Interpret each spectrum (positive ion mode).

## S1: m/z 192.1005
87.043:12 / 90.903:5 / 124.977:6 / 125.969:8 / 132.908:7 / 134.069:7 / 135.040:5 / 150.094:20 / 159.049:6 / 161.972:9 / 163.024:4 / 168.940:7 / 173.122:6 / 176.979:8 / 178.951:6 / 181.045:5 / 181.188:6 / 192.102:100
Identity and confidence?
Tentative composition C11H14NO2+. This scan alone may not settle the call. Observed at 49 s.

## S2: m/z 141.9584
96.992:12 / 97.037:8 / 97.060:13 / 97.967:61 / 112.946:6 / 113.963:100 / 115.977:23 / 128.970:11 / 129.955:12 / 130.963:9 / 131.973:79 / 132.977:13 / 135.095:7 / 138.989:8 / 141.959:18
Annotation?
Likely inorganic or metal-containing ion. Observed at 42 s.

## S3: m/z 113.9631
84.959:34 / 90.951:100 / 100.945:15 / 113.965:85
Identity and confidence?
Likely inorganic or metal-containing ion. This scan alone may not settle the call. Observed at 101 s.

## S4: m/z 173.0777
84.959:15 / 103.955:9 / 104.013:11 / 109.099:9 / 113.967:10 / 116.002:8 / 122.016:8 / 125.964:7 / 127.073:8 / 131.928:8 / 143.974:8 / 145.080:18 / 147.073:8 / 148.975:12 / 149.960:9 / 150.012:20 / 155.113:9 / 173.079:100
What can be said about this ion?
Tentative composition C6H14NaO4+. This ion alone may not settle the call. Observed at 100 s.

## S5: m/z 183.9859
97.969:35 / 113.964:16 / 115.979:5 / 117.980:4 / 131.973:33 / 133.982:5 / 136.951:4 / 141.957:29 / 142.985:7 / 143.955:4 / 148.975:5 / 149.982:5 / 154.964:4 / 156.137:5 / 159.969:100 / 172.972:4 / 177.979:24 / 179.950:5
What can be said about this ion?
Likely inorganic or metal-containing ion. Observed at 72 s.

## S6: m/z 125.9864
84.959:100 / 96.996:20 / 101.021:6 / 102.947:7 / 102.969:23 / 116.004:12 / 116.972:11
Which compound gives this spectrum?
Reads as calcium adduct ion (CaC3H4NO2+). Observed at 112 s.

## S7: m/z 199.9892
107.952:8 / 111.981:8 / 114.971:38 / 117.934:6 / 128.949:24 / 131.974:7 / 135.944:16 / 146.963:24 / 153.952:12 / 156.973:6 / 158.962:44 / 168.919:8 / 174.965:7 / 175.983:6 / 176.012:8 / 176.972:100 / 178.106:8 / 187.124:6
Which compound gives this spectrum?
Likely inorganic or metal-containing ion. Observed at 44 s.

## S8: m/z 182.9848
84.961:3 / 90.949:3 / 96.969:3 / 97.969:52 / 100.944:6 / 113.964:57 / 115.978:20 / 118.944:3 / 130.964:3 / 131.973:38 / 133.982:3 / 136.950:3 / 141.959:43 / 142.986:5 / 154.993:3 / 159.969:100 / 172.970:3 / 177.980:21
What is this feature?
Likely inorganic or metal-containing ion. Observed at 45 s.

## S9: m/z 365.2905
100.077:9 C5H10NO+ / 156.138:80 C9H18NO+ / 157.140:15 / 183.149:100 C10H19N2O+ (C10H18N2O lost) / 184.149:21 / 205.132:5 C12H17N2O+ (C8H20N2O lost) / 211.992:5 / 279.692:6 / 288.859:5 / 306.863:6 / 311.049:7 / 323.380:7 / 326.933:4 / 339.222:6 / 339.882:5 / 341.884:5 / 363.169:5 / 363.249:6
What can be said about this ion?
Tentative composition C20H37N4O2+. This ion alone may not settle the call. Observed at 80 s.

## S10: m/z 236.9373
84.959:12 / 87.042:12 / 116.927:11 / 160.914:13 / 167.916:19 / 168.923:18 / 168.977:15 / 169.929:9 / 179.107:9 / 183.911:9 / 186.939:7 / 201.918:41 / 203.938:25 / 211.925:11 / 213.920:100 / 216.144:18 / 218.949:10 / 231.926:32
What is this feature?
Likely inorganic or metal-containing ion. Observed at 52 s.

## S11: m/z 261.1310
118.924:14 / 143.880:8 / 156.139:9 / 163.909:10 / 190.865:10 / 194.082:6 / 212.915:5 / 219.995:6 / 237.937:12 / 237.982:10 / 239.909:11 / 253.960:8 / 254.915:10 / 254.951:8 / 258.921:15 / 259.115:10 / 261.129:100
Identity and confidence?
Tentative composition C10H22NaO6+. This ion alone may not settle the call. Observed at 83 s.

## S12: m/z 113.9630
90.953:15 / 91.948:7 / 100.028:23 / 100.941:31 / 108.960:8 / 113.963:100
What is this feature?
Reads as iron adduct ion (FeC2H4NO+). This scan alone may not settle the call. Observed at 69 s.

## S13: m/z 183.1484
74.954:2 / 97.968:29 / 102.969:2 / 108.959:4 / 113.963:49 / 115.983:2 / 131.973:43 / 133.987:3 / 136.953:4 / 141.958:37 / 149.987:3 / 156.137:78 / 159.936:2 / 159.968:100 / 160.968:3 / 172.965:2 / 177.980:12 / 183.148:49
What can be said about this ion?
C10H19N2O+; most likely C10H18N2O as [M+H]+. No structure assigned. Much of the strong signal is not assigned to this ion. Observed at 107 s.

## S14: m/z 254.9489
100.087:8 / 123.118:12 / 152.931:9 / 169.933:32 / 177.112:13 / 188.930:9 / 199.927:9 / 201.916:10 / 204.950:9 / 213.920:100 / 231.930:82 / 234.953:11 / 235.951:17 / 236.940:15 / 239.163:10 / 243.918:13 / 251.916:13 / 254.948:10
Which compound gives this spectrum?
Tentative composition C7H6Cl3N2O2+. Much of the strong signal is not assigned to this ion. Observed at 40 s.

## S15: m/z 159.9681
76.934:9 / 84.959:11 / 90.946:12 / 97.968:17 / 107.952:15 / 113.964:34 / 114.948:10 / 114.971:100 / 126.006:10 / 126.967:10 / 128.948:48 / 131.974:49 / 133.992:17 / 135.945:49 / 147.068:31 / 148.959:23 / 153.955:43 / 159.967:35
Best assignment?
Likely inorganic or metal-containing ion. This scan alone may not settle the call. Observed at 35 s.

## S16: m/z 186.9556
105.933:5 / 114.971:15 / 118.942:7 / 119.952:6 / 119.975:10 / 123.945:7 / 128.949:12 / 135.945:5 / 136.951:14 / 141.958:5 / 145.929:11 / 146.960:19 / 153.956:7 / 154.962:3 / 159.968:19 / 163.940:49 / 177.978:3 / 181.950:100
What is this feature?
Likely inorganic or metal-containing ion. Observed at 31 s.

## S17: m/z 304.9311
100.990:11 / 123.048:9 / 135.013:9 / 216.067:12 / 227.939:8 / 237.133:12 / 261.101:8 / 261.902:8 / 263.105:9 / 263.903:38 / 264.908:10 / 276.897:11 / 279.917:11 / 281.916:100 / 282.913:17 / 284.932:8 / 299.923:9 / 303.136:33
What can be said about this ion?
Likely inorganic or metal-containing ion. This scan alone may not settle the call. Observed at 51 s.

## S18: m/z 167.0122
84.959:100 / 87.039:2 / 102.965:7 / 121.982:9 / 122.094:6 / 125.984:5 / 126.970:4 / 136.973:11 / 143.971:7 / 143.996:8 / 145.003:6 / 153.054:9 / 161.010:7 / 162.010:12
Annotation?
Reads as calcium adduct ion (CaC5H7N2O2+). This scan alone may not settle the call. Observed at 50 s.

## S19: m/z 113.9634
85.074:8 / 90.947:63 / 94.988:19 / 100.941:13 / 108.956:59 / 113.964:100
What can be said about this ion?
Reads as iron adduct ion (FeC2H4NO+). This scan alone may not settle the call. Observed at 36 s.

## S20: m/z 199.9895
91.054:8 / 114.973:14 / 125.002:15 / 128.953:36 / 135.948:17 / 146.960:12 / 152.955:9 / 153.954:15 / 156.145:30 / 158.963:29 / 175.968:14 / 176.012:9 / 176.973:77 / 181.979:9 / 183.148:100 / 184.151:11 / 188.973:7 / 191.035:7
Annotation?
Likely inorganic or metal-containing ion. This scan alone may not settle the call. Observed at 87 s.

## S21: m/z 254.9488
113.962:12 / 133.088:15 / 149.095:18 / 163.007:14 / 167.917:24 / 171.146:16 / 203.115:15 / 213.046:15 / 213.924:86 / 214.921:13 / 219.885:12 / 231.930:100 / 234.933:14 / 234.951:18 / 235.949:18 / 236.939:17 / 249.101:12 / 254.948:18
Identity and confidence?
Tentative composition C7H6Cl3N2O2+. Much of the strong signal is not assigned to this ion. Observed at 106 s.

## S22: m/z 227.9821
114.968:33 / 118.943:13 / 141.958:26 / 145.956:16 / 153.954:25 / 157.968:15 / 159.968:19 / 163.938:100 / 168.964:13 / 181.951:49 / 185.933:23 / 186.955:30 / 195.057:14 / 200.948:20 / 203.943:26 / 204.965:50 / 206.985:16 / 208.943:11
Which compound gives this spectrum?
Likely inorganic or metal-containing ion. This scan alone may not settle the call. Observed at 57 s.

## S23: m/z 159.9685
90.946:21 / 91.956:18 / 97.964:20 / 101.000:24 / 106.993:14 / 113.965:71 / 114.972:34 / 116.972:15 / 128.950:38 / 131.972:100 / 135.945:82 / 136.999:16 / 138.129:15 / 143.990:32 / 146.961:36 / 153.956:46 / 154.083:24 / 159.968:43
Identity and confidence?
Likely inorganic or metal-containing ion. Observed at 97 s.

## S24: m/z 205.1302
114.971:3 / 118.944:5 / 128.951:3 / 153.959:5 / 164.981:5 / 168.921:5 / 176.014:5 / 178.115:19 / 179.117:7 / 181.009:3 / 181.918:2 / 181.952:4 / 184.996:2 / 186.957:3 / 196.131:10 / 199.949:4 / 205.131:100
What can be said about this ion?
Tentative composition C10H18N2NaO+. This scan alone may not settle the call. Observed at 72 s.

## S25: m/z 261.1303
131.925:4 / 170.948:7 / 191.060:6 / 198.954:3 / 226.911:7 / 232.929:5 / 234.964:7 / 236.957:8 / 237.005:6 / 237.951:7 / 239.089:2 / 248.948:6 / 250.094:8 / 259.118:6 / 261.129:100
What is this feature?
Tentative composition C10H22NaO6+. This ion alone may not settle the call. Observed at 56 s.

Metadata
MS platform: maXis
Sample: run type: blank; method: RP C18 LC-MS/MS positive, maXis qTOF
Title: AMG 500 antibiotics 09222016
Keywords: Fecal, American Gut, antibiotic
